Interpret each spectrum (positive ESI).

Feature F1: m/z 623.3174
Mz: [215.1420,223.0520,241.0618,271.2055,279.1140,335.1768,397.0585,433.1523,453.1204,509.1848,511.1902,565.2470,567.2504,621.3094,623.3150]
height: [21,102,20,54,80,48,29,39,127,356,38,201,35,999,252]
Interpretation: Ion formula probably C33H51O7P2+. The selected precursor is its M+2 isotope peak. It comes off at 4.7 min.

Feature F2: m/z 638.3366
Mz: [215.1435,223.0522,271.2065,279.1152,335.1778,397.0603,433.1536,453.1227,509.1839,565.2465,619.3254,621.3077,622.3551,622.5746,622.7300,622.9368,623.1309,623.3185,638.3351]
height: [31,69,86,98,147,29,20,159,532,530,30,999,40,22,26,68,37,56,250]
annotation: [null,"C11H12O3P+","C19H27O+",null,null,null,null,"C21H27O7P2+","C25H35O7P2+","C29H43O7P2+",null,"C33H51O7P2+",null,null,null,null,null,null,"C33H54NO7P2+ precursor"]
Interpretation: Ion formula probably C33H54NO7P2+. It comes off at 4.7 min.
Structure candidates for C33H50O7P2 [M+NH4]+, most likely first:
CC(C)(C)c1ccc(OP2OCC3(CO2)COP(=O)(Oc2ccc(C(C)(C)C)cc2C(C)(C)C)OC3)c(C(C)(C)C)c1 0.39
not listed 0.61

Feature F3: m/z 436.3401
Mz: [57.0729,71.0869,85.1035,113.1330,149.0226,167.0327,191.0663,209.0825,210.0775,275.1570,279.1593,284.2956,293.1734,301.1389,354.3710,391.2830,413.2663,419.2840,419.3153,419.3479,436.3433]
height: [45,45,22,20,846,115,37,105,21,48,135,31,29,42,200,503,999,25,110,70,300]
annotation: [null,null,null,null,"C8H5O3+","C8H7O4+",null,null,null,null,"C16H23O4+",null,null,null,null,"C24H39O4+",null,null,"C26H43O4+",null,"C26H46NO4+ precursor"]
Interpretation: Likely formula C26H42O4 ([M+NH4]+, ion C26H46NO4+). A better scan would help confirm this. It comes off at 5.0 min.

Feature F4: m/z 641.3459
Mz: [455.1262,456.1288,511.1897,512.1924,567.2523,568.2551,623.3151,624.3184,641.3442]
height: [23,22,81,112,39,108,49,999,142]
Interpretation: Neutral losses: NH3 to 624.3184. Formula candidates: C37H49F3N2O2P+, score 0.09. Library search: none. It comes off at 4.7 min.

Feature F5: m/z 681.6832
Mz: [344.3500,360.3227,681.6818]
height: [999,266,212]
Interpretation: Formula candidates: C43H89N2O3+, score 0.10. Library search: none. It comes off at 4.5 min.

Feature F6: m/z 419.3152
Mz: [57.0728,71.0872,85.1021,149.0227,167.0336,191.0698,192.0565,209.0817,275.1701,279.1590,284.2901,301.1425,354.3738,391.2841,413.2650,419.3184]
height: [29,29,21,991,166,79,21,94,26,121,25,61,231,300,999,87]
annotation: [null,null,null,"C8H5O3+","C8H7O4+","C11H11O3+",null,null,null,"C16H23O4+",null,null,null,"C24H39O4+",null,"C26H43O4+ precursor"]
Interpretation: Ion formula C26H43O4+; adduct and structure open. It comes off at 5.0 min.

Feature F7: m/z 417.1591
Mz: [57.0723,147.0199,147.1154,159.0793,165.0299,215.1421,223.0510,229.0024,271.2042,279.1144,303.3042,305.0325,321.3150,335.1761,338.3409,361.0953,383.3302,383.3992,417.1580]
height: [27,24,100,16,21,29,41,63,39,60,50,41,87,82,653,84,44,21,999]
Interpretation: Ion formula probably C19H31O6P2+. A better scan would help confirm this. It comes off at 4.7 min.

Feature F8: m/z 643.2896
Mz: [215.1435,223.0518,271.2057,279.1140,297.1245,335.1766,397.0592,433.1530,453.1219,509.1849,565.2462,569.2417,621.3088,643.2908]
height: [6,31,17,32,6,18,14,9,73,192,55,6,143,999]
annotation: [null,null,"C19H27O+",null,null,null,null,null,null,null,null,null,null,"C33H50NaO7P2+ precursor"]
Interpretation: Likely formula C33H50O7P2 ([M+Na]+, ion C33H50NaO7P2+). It comes off at 4.7 min.
Structure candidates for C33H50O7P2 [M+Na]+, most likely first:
CC(C)(C)c1ccc(OP2(=O)CC3(CO2)COP(=O)(Oc2ccc(C(C)(C)C)cc2C(C)(C)C)OC3)c(C(C)(C)C)c1 (in silico) 0.09
CC(C)(C)c1ccc(OP2OCC3(CO2)COP(=O)(Oc2ccc(C(C)(C)C)cc2C(C)(C)C)OC3)c(C(C)(C)C)c1 0.07
not listed 0.84

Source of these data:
Species: Homo sapiens
Material: plasma
Dataset: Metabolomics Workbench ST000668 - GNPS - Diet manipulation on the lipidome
